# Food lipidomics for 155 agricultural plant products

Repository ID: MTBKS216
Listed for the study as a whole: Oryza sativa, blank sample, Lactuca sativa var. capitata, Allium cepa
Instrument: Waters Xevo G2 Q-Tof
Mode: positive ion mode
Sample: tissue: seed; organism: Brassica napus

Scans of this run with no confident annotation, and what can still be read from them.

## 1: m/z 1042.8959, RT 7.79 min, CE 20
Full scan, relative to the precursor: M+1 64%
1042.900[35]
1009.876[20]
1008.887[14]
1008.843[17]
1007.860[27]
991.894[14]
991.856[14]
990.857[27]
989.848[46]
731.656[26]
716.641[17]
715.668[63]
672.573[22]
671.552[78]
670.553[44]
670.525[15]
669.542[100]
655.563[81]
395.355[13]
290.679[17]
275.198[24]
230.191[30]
Losses from the precursor: H2O + NH3 to 1007.860.

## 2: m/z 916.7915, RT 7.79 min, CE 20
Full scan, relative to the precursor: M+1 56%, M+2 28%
916.781[16]
881.759[17] (C57H101O6+ loss of H2O + NH3)
645.534[20] (C40H71NO5+•)
644.522[46] (C40H70NO5+)
643.537[99]
626.516[17]
618.523[13] (C39H70O5+•)
607.538[13]
606.565[36]
606.534[12] (C34H72NO7+)
605.547[100] (C39H73O4+)
590.490[29] (C37H66O5+•)
589.477[77]
571.466[13]
367.323[14] (C26H41N+•)
277.224[15]
277.210[18]
260.216[20]
259.201[63]
159.124[14]
149.138[17]
109.099[13]
The ion is C57H106NO7+. A better scan would help confirm this.

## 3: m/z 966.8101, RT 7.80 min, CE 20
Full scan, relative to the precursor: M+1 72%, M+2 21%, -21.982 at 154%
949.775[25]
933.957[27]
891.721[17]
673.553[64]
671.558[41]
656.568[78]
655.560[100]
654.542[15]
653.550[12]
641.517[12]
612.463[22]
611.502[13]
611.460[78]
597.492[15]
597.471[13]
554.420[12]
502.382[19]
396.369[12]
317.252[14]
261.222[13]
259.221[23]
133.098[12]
The ion is C61H108NO7+. A better scan would help confirm this.

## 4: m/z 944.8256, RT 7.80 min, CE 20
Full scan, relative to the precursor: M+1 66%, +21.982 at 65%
926.769[11]
911.823[9]
911.782[30]
910.797[33]
909.795[100] (C59H105O6+ loss of H2O + NH3)
655.560[10]
654.546[7]
653.567[17]
634.582[8]
633.579[27] (C41H77O4+)
629.550[7] (C41H73O4+)
627.566[8]
601.517[7] (C39H69O4+)
588.452[9]
573.492[10]
571.491[18] (C34H67O6+)
571.462[9]
569.607[12]
259.206[37] (C18H27O+)
179.149[11]
161.129[8]
135.121[7]
Tentative composition C59H110NO7+.

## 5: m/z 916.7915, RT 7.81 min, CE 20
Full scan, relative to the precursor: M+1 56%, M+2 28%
916.787[19] (precursor)
900.760[10] (C56H102NO7+ loss of CH4)
882.784[11]
881.786[13] (C57H103NO5+•)
881.733[18]
645.550[11]
644.538[41] (C41H72O5+•)
644.461[11]
643.529[100] (C41H71O5+)
625.521[18]
606.556[63]
605.560[95]
605.529[44]
590.485[31]
589.483[81] (C37H65O5+)
579.509[11]
571.468[18]
277.220[27]
259.207[73] (C18H27O+)
187.148[15] (C14H19+)
157.096[14]
121.097[11]
Tentative composition C57H106NO7+.

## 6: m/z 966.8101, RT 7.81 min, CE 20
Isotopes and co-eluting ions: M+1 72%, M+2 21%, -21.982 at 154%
949.776[41]
932.759[39]
671.552[50] (C42H73NO5+•)
669.529[40] (C42H71NO5+•)
656.558[43]
655.589[100] (C40H79O6+)
655.552[56] (C39H75O7+)
613.502[34] (C36H69O7+)
613.419[27]
611.471[49]
611.442[43]
539.401[28]
395.353[52] (C25H47O3+)
335.260[47] (C24H33N+•)
275.203[28]
263.236[50] (C18H31O+)
259.215[30]
151.147[36]
135.127[32]
121.107[39]
121.096[28]
109.102[35] (C8H13+)
Tentative composition C61H108NO7+. A better scan would help confirm this.

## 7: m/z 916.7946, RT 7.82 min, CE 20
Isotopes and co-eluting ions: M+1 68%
916.799[16] (precursor)
882.774[13]
881.777[16]
644.536[38] (C41H72O5+•)
643.526[77] (C41H71O5+)
626.520[10]
625.515[18]
607.525[9]
606.550[53]
605.547[100] (C39H73O4+)
591.496[13] (C37H67O5+)
590.493[19] (C37H66O5+•)
589.487[48]
571.468[10]
277.222[20]
260.211[10]
259.213[10]
259.203[23]
241.194[10] (C18H25+)
187.152[11]
135.120[14]
121.103[10]
Tentative composition C57H106NO7+.

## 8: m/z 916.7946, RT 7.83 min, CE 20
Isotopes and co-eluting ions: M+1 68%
899.786[14]
882.771[9]
881.761[28] (C57H101O6+ loss of H2O + NH3)
644.534[39] (C41H72O5+•)
643.527[65] (C41H71O5+)
625.518[8]
606.553[43]
605.551[100] (C39H73O4+)
590.479[23] (C36H64NO5+)
589.493[25]
589.473[35] (C36H63NO5+•)
571.480[11]
531.436[10]
315.229[11]
277.217[19] (C18H29O2+)
259.217[10]
259.202[20]
199.146[9]
159.120[8]
135.114[9]
133.105[12]
109.099[9]
The ion is C57H106NO7+. A better scan would help confirm this.
